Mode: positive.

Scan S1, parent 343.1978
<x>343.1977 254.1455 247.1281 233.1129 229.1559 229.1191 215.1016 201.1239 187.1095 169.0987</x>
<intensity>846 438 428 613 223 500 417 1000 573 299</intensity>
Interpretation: Candidate ion formulas, none certain: C15H27N4O5+, score 0.35. RT 2.4 min.

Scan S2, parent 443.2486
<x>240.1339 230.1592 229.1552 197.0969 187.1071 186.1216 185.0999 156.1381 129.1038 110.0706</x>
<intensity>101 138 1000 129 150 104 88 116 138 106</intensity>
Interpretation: Small ions: 129.1038 C6H13N2O+. RT 2.6 min.

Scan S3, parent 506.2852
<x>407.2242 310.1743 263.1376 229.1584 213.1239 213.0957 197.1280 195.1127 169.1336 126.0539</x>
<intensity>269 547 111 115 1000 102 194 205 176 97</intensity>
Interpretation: Unknown. RT 3.0 min.

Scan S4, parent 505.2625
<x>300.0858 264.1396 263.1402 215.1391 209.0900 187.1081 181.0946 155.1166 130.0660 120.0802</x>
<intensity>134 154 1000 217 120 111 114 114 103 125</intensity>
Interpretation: Small ions: 130.0660 C9H8N+. RT 3.2 min.

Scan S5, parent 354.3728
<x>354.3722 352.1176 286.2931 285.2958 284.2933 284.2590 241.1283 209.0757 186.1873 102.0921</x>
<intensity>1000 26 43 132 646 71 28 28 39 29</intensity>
<annotation>"precursor" "" "" "" "C18H38NO+ loss of C5H10" "" "" "" "C11H24NO+" "C5H12NO+"</annotation>
Interpretation: C23H48NO+; most likely C23H47NO as [M+H]+. No structure assigned. RT 8.7 min.

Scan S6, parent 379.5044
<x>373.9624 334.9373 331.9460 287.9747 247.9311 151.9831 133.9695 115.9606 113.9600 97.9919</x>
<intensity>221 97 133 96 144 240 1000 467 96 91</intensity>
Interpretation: Reads as inorganic or metal-containing ion. A better scan would help confirm this. RT 12.8 min.

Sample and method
Organism or sample type: Bacillus subtilis
Instrument: maXis
Sample: strain: EA-CB0015; genotype: morphotype ML
Title: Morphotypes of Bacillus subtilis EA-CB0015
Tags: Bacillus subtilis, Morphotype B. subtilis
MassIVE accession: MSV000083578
